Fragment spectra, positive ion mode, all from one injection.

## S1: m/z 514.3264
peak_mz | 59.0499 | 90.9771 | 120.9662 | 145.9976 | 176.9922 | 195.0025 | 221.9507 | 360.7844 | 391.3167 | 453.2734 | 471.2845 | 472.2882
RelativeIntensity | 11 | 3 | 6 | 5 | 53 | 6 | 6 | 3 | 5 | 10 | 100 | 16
assignment | C3H7O+ | - | - | C2H6NNaO3P+ | C3H7NaO5P+ | C3H9NaO6P+ | - | - | - | C23H43NaO5P+ (loss of C2H7NO) | C23H45NaO6P+ (loss of C2H5N) | -
What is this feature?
Probably LPE O-20:2, C25H50NO6P, as [M+Na]+. (p = 0.70). Observed at 41.1 min.

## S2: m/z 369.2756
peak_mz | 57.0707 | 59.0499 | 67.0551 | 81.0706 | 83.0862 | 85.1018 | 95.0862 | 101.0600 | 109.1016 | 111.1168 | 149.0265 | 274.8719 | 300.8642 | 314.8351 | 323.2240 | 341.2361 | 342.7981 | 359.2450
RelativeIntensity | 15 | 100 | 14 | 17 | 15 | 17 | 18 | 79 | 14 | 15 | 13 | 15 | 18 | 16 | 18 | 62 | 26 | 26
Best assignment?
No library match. No formula scored well. Low-mass fragments fit 111.1168 C8H15+, 109.1016 C8H13+, 101.0600 C5H9O2+, 95.0862 C7H11+, 85.1018 C6H13+, 83.0862 C6H11+, 81.0706 C6H9+, 67.0551 C5H7+, 59.0499 C3H7O+, 57.0707 C4H9+. Observed at 41.1 min.

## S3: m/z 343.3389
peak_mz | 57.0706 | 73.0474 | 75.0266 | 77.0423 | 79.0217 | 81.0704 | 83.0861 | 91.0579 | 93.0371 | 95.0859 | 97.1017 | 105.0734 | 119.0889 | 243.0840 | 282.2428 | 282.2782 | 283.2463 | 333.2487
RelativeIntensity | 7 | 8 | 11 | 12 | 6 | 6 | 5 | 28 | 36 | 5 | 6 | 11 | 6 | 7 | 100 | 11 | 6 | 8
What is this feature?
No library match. No formula scored well. Low-mass fragments fit 97.1017 C7H13+, 95.0859 C7H11+, 83.0861 C6H11+, 81.0704 C6H9+, 57.0706 C4H9+. Observed at 41.1 min.

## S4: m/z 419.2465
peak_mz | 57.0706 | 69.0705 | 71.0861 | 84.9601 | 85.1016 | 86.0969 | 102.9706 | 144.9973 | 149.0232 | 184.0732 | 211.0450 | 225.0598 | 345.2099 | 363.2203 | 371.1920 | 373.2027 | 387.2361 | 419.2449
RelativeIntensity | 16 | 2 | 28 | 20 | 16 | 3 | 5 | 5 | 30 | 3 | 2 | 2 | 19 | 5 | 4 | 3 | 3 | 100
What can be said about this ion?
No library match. No formula scored well. Low-mass fragments fit 86.0969 C5H12N+, 85.1016 C6H13+, 71.0861 C5H11+, 69.0705 C5H9+, 57.0706 C4H9+. Observed at 41.2 min.

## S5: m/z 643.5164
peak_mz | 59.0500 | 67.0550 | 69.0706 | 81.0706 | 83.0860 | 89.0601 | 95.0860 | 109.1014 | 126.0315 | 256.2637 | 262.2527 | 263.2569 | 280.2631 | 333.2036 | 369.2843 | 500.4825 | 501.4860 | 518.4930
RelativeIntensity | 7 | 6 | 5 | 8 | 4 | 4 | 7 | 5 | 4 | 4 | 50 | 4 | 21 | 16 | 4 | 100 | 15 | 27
assignment | C3H7O+ | C5H7+ | C5H9+ | C6H9+ | C6H11+ | - | C7H11+ | C8H13+ | - | - | C18H32N+ | - | C18H34NO+ | - | - | C34H62NO+ (loss of C2H10NO4P) | - | C34H64NO2+ (loss of C2H8NO3P)
What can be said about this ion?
[M+H]+ of C36H71N2O5P; a weak lead is CCCCCCCCCC=CCCC=CC(O)C(COP(=O)(O)CCN)NC(=O)CCCCCCCCCCCCCCC or something close to it. Class: Sphingolipids. (p = 0.52). Observed at 41.2 min.
Ranked candidates for C36H71N2O5P [M+H]+: 0.38 CCCCCCCCCC=CCCC=CC(O)C(COP(=O)(O)CCN)NC(=O)CCCCCCCCCCCCCCC; 0.62 not listed

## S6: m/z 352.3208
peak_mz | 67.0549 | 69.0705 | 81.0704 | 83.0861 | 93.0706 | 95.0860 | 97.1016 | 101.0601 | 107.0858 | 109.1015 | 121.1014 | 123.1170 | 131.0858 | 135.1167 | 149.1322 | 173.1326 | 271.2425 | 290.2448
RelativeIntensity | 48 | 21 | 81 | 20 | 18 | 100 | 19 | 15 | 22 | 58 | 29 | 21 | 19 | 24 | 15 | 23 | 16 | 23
assignment | C5H7+ | C5H9+ | C6H9+ | C6H11+ | C7H9+ | C7H11+ | C7H13+ | C5H9O2+ | C8H11+ | C8H13+ | C9H13+ | C9H15+ | C10H11+ | C10H15+ | C11H17+ | C13H17+ (loss of C9H25NO2) | C20H31+ (loss of C2H11NO2) | -
Which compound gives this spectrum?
Likely formula C22H38O2 ([M+NH4]+, ion C22H42NO2+). Class: Fatty Acyls. (p = 0.86). Observed at 41.2 min.

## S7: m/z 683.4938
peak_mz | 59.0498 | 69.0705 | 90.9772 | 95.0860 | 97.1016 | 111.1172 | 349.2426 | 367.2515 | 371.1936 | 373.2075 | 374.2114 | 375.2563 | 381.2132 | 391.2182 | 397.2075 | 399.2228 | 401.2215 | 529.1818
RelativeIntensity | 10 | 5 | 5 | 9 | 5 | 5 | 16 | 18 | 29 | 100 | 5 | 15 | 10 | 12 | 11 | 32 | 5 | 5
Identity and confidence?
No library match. No formula scored well. Low-mass fragments fit 111.1172 C8H15+, 97.1016 C7H13+, 95.0860 C7H11+, 59.0498 C3H7O+. Observed at 41.2 min.

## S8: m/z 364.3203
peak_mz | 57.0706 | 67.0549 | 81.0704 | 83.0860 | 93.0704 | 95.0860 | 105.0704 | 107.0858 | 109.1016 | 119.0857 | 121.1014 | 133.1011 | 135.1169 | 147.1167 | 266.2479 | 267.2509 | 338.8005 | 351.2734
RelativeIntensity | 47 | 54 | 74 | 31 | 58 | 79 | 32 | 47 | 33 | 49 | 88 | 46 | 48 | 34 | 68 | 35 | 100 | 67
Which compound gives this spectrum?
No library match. No formula scored well. Low-mass fragments fit 147.1167 C11H15+, 135.1169 C10H15+, 133.1011 C10H13+, 121.1014 C9H13+, 119.0857 C9H11+, 109.1016 C8H13+, 107.0858 C8H11+, 105.0704 C8H9+, 95.0860 C7H11+, 93.0704 C7H9+, 83.0860 C6H11+, 81.0704 C6H9+, 67.0549 C5H7+, 57.0706 C4H9+. Observed at 41.2 min.

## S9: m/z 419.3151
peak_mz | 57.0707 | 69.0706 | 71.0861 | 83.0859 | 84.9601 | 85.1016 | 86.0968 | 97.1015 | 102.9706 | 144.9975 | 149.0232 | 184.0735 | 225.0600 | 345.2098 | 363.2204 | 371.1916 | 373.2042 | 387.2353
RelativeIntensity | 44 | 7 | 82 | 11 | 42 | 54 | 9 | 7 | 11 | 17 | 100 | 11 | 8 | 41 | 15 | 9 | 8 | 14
assignment | C4H9+ | C5H9+ | C5H11+ | C6H11+ | - | C6H13+ | - | C7H13+ | - | - | C8H5O3+ | C9H12O4+• | - | - | - | - | - | -
What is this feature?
[M+H]+ of C26H42O4; best candidate, uncertain: Maxacalcitol, C=C1C(=CC=C2CCCC3(C)C2CCC3C(C)OCCC(C)(C)O)CC(O)CC1O. Class: Benzene and substituted derivatives. (p = 0.53). Observed at 41.2 min.
Ranked candidates for C26H42O4 [M+H]+: 0.53 Maxacalcitol, C=C1C(=CC=C2CCCC3(C)C2CCC3C(C)OCCC(C)(C)O)CC(O)CC1O; 0.12 Diisononyl phthalate, CC(C)CCCCCCOC(=O)c1ccccc1C(=O)OCCCCCCC(C)C; 0.06 Octyl decyl phthalate, CCCCCCCCCCOC(=O)c1ccccc1C(=O)OCCCCCCCC; 0.29 not listed

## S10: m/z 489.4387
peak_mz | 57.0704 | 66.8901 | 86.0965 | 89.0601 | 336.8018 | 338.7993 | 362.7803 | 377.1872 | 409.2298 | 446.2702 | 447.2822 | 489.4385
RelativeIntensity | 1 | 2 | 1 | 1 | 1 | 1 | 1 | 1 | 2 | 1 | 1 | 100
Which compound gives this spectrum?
The ion is C29H58N2NaO2+. This ion alone may not settle the call. Observed at 41.2 min.

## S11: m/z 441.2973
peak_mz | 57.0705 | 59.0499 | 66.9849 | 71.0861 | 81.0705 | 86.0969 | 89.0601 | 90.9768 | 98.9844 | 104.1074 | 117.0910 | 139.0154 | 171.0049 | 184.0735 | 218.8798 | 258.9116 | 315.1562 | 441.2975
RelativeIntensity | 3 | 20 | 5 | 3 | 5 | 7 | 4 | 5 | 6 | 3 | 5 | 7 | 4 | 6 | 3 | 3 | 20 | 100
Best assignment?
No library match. No formula scored well. Low-mass fragments fit 117.0910 C6H13O2+, 104.1074 C5H14NO+, 89.0601 C4H9O2+, 86.0969 C5H12N+, 81.0705 C6H9+, 71.0861 C5H11+, 59.0499 C3H7O+, 57.0705 C4H9+. Observed at 41.2 min.

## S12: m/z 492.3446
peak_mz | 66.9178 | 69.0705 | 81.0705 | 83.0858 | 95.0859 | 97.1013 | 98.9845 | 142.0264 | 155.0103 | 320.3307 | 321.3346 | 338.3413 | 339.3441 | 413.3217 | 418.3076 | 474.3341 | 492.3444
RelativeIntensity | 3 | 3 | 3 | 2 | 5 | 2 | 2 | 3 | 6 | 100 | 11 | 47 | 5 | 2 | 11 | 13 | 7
assignment | - | - | - | - | C7H11+ | - | - | - | C3H8O5P+ | C22H42N+ (loss of C3H9O6P) | - | C22H44NO+ (loss of C3H7O5P) | - | - | C22H45NO4P+ (loss of C3H6O2) | C25H49NO5P+ (loss of H2O) | C25H51NO6P+ (precursor)
What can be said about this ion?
Probably LPE O-20:2, C25H50NO6P, as [M+H]+. (p = 0.87). Observed at 41.2 min.

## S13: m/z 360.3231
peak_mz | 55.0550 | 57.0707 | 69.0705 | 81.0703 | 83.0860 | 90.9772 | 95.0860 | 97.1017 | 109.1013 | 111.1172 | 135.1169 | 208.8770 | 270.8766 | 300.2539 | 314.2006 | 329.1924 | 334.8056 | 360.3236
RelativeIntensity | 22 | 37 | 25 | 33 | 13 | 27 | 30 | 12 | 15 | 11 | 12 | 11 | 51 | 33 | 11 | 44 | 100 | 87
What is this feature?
The ion is C22H43NNaO+. This ion alone may not settle the call. Observed at 41.2 min.

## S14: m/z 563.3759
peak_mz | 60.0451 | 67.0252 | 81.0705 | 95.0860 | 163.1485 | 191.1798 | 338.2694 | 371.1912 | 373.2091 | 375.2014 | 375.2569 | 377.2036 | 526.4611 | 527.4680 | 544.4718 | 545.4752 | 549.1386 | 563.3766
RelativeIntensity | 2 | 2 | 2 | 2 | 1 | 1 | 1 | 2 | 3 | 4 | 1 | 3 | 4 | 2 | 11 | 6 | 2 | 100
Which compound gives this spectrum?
The ion is C27H56NaO10+. This ion alone may not settle the call. Observed at 41.2 min.

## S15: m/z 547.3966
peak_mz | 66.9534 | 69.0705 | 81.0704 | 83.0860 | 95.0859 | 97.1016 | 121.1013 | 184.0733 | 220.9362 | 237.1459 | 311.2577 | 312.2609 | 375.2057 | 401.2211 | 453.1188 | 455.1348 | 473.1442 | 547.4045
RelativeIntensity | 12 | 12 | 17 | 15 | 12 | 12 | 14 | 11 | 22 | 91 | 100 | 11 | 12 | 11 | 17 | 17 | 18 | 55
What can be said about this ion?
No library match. No formula scored well. Low-mass fragments fit 121.1013 C9H13+, 97.1016 C7H13+, 95.0859 C7H11+, 83.0860 C6H11+, 81.0704 C6H9+, 69.0705 C5H9+. Observed at 41.2 min.

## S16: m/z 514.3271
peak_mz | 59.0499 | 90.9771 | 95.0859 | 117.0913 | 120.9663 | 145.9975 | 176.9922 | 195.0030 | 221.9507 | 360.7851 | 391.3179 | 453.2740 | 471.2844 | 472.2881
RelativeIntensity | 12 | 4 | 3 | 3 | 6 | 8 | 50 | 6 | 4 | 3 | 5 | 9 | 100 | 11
assignment | C3H7O+ | - | - | - | - | C2H6NNaO3P+ | C3H7NaO5P+ | C3H9NaO6P+ | - | - | C23H44NaO3+ (loss of C2H6NO3P) | C23H43NaO5P+ (loss of C2H7NO) | C23H45NaO6P+ (loss of C2H5N) | -
What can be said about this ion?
Probably LPE O-20:2, C25H50NO6P, as [M+Na]+. (p = 0.70). Observed at 41.2 min.

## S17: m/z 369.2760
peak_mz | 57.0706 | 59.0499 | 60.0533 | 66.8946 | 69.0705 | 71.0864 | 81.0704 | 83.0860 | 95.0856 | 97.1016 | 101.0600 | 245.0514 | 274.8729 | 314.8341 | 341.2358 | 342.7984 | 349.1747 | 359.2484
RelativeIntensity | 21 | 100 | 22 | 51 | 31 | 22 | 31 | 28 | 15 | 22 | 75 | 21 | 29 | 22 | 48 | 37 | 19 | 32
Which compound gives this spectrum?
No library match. No formula scored well. Low-mass fragments fit 101.0600 C5H9O2+, 97.1016 C7H13+, 95.0856 C7H11+, 83.0860 C6H11+, 81.0704 C6H9+, 69.0705 C5H9+, 59.0499 C3H7O+, 57.0706 C4H9+. Observed at 41.2 min.

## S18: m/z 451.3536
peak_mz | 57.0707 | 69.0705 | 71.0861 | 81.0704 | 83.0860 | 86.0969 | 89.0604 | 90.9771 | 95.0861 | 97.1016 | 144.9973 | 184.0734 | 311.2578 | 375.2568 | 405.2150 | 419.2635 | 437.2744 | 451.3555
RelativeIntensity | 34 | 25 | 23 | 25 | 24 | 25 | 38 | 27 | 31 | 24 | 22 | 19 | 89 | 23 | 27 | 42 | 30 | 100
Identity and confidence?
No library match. No formula scored well. Low-mass fragments fit 97.1016 C7H13+, 95.0861 C7H11+, 89.0604 C4H9O2+, 86.0969 C5H12N+, 83.0860 C6H11+, 81.0704 C6H9+, 71.0861 C5H11+, 69.0705 C5H9+, 57.0707 C4H9+. Observed at 41.2 min.

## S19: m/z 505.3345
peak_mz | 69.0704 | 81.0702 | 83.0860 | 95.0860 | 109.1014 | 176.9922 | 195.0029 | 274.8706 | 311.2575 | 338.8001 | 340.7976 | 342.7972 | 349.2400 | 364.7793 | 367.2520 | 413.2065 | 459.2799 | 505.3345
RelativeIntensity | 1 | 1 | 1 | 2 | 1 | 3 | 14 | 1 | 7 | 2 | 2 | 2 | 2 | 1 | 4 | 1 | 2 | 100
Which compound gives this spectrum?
The ion is C24H50NaO9+. This ion alone may not settle the call. Observed at 41.2 min.

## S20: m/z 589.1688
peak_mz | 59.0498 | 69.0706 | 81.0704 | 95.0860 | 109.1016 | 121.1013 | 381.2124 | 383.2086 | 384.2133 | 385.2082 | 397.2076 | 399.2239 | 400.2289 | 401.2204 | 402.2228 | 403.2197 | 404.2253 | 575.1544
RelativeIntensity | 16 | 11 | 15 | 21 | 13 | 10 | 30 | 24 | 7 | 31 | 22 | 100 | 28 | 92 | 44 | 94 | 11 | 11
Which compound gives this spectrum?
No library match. No formula scored well. Low-mass fragments fit 121.1013 C9H13+, 109.1016 C8H13+, 95.0860 C7H11+, 81.0704 C6H9+, 69.0706 C5H9+, 59.0498 C3H7O+. Observed at 41.2 min.

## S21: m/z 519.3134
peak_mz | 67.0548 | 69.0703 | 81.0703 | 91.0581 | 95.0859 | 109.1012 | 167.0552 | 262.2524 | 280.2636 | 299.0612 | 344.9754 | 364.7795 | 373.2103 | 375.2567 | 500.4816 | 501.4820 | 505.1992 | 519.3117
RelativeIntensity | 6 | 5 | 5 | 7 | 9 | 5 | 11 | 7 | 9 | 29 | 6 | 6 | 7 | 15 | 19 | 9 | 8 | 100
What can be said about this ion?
Likely siloxane background ion. A better scan would help confirm this. (p = 0.93). Observed at 41.3 min.

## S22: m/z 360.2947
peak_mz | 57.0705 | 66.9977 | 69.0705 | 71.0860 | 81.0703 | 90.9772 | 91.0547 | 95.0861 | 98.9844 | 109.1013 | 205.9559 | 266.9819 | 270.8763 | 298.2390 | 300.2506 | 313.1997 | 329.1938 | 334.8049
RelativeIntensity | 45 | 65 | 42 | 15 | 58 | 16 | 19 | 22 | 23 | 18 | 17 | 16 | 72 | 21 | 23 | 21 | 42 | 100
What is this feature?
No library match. No formula scored well. Low-mass fragments fit 109.1013 C8H13+, 95.0861 C7H11+, 91.0547 C7H7+, 81.0703 C6H9+, 71.0860 C5H11+, 69.0705 C5H9+, 57.0705 C4H9+. Observed at 41.3 min.

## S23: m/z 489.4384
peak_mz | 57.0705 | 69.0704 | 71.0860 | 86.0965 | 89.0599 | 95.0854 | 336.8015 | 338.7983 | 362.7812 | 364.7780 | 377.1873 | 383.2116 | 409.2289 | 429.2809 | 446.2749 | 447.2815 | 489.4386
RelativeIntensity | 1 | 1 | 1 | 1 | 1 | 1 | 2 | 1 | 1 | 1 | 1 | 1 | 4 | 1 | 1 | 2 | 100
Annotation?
The ion is C29H58N2NaO2+. This ion alone may not settle the call. Observed at 41.3 min.

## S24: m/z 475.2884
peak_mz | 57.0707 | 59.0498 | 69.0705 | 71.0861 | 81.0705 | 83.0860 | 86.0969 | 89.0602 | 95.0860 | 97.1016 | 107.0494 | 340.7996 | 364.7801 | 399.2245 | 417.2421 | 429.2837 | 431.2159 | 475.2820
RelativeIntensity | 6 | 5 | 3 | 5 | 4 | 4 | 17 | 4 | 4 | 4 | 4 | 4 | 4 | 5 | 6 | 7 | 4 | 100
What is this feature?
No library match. No formula scored well. Losses from the precursor: CH2O2 to 429.2837. Low-mass fragments fit 107.0494 C7H7O+, 97.1016 C7H13+, 95.0860 C7H11+, 89.0602 C4H9O2+, 86.0969 C5H12N+, 83.0860 C6H11+, 81.0705 C6H9+, 71.0861 C5H11+, 69.0705 C5H9+, 59.0498 C3H7O+, 57.0707 C4H9+. Observed at 41.3 min.

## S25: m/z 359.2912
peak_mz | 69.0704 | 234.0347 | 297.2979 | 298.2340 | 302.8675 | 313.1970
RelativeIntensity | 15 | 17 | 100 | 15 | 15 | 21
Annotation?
The ion is C22H40NaO2+. This ion alone may not settle the call. Observed at 41.3 min.

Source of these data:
Organism or sample type: Bathymodiolus azoricus
Acquired on: Q Exactive
Preparation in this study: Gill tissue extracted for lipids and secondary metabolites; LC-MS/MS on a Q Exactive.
This injection: material: gill tissue
Project: Bathymodiolus comp
Keywords: metabolomics
